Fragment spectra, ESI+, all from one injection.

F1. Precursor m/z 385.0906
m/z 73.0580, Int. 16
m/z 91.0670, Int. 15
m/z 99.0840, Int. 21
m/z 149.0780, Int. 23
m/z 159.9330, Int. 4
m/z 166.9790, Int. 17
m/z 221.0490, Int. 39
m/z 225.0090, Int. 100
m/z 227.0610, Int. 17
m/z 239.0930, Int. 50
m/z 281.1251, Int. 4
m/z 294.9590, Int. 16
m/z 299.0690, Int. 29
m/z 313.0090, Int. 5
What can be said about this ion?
Likely siloxane background ion. A better scan would help confirm this. Estimated probability 0.93. RT = 0.3 min

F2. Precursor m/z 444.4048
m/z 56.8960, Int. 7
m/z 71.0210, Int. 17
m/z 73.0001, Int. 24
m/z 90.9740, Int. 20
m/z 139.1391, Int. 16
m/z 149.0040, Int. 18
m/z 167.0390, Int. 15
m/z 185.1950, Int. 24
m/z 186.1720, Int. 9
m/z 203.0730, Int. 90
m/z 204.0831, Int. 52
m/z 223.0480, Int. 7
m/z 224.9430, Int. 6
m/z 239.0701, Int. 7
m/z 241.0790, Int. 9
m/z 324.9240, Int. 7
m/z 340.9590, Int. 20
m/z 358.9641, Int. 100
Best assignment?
Ion formula probably C26H54NO4+. A better scan would help confirm this. Some main peaks are unassigned, so the spectrum may be mixed. RT = 0.3 min

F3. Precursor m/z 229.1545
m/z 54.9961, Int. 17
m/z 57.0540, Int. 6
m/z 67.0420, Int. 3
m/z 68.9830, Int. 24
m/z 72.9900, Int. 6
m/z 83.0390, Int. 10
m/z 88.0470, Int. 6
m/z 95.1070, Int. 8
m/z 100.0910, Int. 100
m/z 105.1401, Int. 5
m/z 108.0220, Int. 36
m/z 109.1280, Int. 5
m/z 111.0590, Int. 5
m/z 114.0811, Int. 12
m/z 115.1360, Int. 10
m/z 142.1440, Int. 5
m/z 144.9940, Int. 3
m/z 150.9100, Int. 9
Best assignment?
Ion formula probably C11H21N2O3+. A better scan would help confirm this. Some main peaks are unassigned, so the spectrum may be mixed. RT = 0.3 min

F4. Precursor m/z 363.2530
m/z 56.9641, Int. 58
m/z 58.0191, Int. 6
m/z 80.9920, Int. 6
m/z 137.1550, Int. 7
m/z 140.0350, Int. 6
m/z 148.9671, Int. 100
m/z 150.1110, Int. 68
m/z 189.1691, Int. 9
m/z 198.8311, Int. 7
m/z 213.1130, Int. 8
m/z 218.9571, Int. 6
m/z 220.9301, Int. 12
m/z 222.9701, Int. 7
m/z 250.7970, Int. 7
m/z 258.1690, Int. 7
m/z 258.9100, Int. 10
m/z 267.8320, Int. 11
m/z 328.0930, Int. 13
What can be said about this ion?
Ion formula probably C22H35O4+. Some main peaks are unassigned, so the spectrum may be mixed. RT = 0.3 min

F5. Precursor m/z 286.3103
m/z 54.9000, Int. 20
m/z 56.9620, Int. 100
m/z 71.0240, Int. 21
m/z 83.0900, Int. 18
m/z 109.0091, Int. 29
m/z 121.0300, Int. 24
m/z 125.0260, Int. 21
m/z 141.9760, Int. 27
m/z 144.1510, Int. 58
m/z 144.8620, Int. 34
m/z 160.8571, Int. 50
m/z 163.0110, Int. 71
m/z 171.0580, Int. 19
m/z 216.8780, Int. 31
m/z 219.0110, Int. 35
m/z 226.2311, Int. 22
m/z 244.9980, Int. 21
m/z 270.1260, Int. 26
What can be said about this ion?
Ion formula probably C18H40NO+. Some main peaks are unassigned, so the spectrum may be mixed. RT = 0.3 min

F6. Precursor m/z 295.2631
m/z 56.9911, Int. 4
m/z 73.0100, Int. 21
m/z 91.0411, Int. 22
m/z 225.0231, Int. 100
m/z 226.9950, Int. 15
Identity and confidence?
Likely siloxane background ion. A better scan would help confirm this. Estimated probability 0.93. RT = 0.3 min

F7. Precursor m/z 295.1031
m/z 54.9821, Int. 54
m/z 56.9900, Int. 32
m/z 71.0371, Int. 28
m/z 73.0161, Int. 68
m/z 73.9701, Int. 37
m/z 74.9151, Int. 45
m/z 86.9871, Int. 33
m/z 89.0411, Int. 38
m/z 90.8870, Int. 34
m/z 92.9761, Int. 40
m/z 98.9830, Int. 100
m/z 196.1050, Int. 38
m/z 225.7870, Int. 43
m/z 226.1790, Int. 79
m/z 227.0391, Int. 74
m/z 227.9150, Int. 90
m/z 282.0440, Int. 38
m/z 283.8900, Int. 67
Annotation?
Mass differences fit C5H8 to 227.0391. Formula: undetermined. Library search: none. RT = 0.3 min

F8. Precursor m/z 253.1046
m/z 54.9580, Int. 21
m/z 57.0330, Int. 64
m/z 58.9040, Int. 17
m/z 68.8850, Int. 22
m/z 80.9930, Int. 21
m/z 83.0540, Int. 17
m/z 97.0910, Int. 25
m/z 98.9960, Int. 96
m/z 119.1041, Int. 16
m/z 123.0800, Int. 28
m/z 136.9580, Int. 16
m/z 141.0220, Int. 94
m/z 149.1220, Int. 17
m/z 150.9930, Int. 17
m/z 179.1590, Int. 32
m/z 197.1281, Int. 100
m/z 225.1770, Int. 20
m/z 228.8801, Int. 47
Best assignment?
Ion formula probably C11H18NaO5+. This spectrum alone may not be enough to confirm it. Some main peaks are unassigned, so the spectrum may be mixed. RT = 0.3 min

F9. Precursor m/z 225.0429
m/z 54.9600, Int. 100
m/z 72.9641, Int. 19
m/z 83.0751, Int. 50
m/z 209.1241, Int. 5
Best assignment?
Likely inorganic or metal-containing ion. Estimated probability 0.80. RT = 0.3 min

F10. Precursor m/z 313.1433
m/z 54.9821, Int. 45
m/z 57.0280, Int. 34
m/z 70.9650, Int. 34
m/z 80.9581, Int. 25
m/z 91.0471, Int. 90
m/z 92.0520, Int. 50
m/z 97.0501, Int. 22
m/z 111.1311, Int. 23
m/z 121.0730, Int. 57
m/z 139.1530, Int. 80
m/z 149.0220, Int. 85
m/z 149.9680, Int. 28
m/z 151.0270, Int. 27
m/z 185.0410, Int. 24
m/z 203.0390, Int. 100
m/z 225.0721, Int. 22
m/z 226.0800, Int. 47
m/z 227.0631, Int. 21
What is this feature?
Ion formula probably C19H21O4+. Some main peaks are unassigned, so the spectrum may be mixed. RT = 0.3 min

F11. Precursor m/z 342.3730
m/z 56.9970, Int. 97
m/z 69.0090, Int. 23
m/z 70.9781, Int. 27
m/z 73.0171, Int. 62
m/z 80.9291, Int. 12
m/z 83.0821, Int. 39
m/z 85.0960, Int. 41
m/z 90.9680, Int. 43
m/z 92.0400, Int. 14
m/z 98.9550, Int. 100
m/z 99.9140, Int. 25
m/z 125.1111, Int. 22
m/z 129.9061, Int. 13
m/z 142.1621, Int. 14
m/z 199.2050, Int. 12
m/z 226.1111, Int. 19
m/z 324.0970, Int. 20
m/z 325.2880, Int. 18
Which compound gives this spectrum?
Formula: undetermined. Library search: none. RT = 0.3 min

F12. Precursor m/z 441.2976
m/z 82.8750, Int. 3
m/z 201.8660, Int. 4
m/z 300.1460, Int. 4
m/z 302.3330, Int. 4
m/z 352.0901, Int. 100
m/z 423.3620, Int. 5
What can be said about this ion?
Ion formula probably C26H42NaO4+. Another ion of the same compound would help confirm this. Some main peaks are unassigned, so the spectrum may be mixed. RT = 0.3 min

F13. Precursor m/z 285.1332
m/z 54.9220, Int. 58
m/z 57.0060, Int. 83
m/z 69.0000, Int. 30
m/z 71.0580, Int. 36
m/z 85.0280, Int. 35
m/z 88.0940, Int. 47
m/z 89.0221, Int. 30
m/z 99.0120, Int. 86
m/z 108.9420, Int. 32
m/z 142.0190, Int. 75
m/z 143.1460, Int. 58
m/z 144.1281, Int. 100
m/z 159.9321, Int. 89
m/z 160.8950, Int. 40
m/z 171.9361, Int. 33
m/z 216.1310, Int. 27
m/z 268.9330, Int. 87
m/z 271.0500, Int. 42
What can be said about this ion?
Ion formula probably C14H21O6+. Another ion of the same compound would help confirm this. Some main peaks are unassigned, so the spectrum may be mixed. RT = 0.3 min

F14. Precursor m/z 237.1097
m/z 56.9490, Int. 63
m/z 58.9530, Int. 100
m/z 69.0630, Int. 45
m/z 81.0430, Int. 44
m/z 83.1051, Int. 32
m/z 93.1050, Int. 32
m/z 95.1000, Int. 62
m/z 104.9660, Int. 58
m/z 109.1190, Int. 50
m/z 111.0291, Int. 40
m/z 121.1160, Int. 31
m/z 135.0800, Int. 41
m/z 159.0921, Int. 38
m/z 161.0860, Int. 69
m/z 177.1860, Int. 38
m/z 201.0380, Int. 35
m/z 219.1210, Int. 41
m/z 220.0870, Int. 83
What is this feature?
Formula: undetermined. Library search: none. RT = 0.3 min

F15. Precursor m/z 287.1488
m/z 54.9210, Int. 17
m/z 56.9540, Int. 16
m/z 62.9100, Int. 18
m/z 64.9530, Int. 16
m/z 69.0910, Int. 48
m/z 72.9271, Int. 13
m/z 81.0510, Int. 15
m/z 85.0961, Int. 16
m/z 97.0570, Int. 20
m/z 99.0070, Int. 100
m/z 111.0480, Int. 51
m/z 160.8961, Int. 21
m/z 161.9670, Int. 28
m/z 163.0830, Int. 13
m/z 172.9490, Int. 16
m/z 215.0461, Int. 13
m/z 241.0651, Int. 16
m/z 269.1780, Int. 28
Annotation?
Ion formula probably C14H23O6+. Some main peaks are unassigned, so the spectrum may be mixed. RT = 0.3 min

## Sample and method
Organism or sample type: Homo sapiens
Instrument: Orbitrap Eclipse
Method: MS/MS in quadrupole linear ion trap
Material: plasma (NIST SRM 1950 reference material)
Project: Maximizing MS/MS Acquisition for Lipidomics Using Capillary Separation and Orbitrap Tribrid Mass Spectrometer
